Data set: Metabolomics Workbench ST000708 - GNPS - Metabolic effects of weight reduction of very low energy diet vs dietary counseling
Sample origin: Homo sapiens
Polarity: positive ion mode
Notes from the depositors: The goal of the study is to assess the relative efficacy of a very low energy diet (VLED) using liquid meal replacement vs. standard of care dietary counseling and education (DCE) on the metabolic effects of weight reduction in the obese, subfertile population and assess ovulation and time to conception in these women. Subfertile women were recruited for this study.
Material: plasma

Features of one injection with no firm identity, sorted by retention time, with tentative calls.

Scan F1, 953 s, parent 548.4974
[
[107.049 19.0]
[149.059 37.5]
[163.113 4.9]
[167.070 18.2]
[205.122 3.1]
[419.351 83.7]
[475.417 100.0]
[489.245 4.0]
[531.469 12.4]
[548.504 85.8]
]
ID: Likely Irganox 1076, CCCCCCCCCCCCCCCCCCOC(=O)CCc1cc(C(C)(C)C)c(O)c(C(C)(C)C)c1 or a close isomer (C35H62O3, [M+NH4]+). Likely class: Fatty Acyls. Confidence 0.87.
Ranked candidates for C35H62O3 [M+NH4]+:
  Irganox 1076, CCCCCCCCCCCCCCCCCCOC(=O)CCc1cc(C(C)(C)C)c(O)c(C(C)(C)C)c1, p=39%
  octadecyl 3-(2,3-ditert-butyl-4-hydroxyphenyl)propanoate, CCCCCCCCCCCCCCCCCCOC(=O)CCc1ccc(O)c(C(C)(C)C)c1C(C)(C)C, p=3%
  not listed, p=58%
Peaks:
  548.504 precursor
  475.417 C31H55O3+
  419.351 C27H47O3+
  167.070 C9H11O3+
  149.059 C9H9O2+
  107.049 C7H7O+

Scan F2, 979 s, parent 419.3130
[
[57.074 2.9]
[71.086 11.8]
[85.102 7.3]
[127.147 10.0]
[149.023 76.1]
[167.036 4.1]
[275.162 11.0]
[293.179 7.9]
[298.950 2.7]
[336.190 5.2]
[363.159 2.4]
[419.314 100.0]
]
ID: Ion formula probably C26H43O4+. The call may need more than this one scan. Confidence 0.55.
Peaks:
  419.314 precursor
  149.023 C8H5O3+
  127.147 C9H19+
  85.102 C6H13+
  71.086 C5H11+

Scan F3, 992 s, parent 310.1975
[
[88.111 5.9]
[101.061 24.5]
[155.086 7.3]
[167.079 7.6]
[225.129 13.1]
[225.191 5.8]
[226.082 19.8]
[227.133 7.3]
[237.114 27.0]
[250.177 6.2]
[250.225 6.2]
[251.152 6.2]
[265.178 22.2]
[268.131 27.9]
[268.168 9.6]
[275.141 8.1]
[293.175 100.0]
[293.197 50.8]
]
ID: Mass differences fit CH3NO to 265.178. Small ions: 88.111 C5H14N+.

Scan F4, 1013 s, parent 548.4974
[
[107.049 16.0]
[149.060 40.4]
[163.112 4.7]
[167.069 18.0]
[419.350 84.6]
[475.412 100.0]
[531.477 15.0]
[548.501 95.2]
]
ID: Likely Irganox 1076, CCCCCCCCCCCCCCCCCCOC(=O)CCc1cc(C(C)(C)C)c(O)c(C(C)(C)C)c1 or a close isomer (C35H62O3, [M+NH4]+). Likely class: Fatty Acyls. Confidence 0.87.
Ranked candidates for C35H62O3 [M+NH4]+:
  Irganox 1076, CCCCCCCCCCCCCCCCCCOC(=O)CCc1cc(C(C)(C)C)c(O)c(C(C)(C)C)c1, p=39%
  octadecyl 3-(2,3-ditert-butyl-4-hydroxyphenyl)propanoate, CCCCCCCCCCCCCCCCCCOC(=O)CCc1ccc(O)c(C(C)(C)C)c1C(C)(C)C, p=3%
  not listed, p=58%
Peaks:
  548.501 precursor
  531.477 C35H63O3+
  475.412 C31H55O3+
  419.350 C27H47O3+
  163.112 C11H15O+
  149.060 C9H9O2+
  107.049 C7H7O+

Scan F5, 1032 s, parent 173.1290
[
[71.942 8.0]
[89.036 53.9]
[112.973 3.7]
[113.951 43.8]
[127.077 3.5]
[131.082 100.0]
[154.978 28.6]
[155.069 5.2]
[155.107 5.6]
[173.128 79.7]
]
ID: Tentatively N,N'-di(propan-2-yl)oxamide, CC(C)NC(=O)C(=O)NC(C)C (C8H16N2O2, [M+H]+).

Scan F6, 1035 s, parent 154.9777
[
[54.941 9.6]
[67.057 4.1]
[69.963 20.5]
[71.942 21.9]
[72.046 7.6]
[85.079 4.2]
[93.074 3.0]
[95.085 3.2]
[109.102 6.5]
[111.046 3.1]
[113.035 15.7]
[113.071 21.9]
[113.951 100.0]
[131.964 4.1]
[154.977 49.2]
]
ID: Likely inorganic or metal-containing ion. Confidence 0.80.

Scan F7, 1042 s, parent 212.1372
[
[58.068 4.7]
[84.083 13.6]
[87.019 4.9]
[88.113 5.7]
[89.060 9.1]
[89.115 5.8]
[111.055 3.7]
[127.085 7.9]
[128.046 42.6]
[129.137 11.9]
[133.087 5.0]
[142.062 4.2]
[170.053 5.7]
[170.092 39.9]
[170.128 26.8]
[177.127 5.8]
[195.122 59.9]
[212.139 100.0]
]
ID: Mass differences fit C2H2O to 170.128. Small ions: 111.055 C5H7N2O+, 89.060 C4H9O2+.

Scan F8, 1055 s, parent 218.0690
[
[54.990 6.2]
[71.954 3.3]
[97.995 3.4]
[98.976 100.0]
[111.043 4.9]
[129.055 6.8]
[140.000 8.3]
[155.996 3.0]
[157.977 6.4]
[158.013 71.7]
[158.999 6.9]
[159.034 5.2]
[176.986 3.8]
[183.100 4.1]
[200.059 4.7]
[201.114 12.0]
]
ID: Reads as calcium adduct ion (CaC7H16NO4+). Confidence 0.62.

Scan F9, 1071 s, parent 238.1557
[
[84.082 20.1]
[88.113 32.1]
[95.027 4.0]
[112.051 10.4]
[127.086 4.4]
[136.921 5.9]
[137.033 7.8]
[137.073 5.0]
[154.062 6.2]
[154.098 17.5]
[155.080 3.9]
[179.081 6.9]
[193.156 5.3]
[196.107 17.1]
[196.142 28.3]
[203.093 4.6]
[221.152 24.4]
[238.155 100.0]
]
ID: Small ions: 84.082 C5H10N+.

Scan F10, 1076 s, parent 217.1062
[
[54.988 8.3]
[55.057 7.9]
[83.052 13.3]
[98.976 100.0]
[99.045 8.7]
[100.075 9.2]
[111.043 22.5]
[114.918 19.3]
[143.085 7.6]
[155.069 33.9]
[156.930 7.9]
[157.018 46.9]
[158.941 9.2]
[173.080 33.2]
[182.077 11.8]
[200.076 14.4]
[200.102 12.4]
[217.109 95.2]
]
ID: Small ions: 143.085 C11H11+.

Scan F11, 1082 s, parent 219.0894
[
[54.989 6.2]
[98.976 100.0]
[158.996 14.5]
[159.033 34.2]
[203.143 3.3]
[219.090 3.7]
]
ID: Likely metal adduct ion. Confidence 0.71.

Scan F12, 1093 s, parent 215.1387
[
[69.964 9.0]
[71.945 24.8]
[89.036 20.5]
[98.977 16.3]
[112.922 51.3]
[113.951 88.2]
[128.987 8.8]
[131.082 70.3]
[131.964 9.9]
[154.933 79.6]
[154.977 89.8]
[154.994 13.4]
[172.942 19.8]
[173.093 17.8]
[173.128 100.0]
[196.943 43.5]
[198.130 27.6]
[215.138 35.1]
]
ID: Mass differences fit C2H2O to 173.128, C3H6 to 173.093.

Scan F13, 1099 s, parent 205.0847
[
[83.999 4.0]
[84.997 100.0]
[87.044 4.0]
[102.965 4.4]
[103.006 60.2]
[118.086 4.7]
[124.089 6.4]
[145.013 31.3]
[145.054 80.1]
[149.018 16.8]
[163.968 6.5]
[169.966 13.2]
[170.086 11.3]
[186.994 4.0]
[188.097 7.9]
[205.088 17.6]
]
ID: Reads as calcium adduct ion (CaC6H17N2O3+). Confidence 0.74.

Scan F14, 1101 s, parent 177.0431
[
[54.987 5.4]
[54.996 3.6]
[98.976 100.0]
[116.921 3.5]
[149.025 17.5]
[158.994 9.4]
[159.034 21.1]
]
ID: Likely metal adduct ion. Confidence 0.84.

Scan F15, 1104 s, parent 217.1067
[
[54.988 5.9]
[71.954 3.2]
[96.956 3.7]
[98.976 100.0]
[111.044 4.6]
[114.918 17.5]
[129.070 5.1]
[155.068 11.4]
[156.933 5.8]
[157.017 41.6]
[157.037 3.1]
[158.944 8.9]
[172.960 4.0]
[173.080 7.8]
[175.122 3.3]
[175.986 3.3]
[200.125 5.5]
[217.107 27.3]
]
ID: Ion formula probably C10H17O5+. The call may need more than this one scan. Some main peaks are unassigned, so the spectrum may be mixed.

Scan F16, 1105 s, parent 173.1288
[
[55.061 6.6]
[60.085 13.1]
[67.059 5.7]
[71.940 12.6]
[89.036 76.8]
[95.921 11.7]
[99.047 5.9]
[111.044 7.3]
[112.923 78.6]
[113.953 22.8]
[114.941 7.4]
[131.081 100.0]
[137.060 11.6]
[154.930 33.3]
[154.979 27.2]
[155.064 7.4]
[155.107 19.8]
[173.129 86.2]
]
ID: Small ions: 131.081 C5H11N2O2+.

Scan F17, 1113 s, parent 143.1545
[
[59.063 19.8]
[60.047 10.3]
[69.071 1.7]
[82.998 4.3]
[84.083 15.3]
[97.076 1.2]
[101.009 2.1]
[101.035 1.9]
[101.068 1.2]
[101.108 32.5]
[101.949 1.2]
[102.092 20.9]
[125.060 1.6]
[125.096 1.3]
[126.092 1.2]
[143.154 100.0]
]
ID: Ion formula probably C8H19N2+. The call may need more than this one scan.

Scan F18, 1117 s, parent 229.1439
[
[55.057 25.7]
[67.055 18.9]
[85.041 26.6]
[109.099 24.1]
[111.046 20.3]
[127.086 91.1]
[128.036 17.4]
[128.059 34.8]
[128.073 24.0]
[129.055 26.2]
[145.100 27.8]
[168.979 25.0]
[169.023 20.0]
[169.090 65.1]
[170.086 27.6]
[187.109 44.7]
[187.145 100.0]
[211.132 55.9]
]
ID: Unknown.

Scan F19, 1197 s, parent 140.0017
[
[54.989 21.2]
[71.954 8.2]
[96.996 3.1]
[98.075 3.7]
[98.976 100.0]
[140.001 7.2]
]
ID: Likely inorganic or metal-containing ion. Confidence 0.80.

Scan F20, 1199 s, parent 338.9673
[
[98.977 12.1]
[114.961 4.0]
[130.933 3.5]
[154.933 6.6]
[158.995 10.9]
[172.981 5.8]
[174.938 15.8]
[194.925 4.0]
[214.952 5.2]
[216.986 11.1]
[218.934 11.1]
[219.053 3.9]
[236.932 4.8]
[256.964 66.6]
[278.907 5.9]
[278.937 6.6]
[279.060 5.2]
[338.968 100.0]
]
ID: Likely inorganic or metal-containing ion. Confidence 0.80.
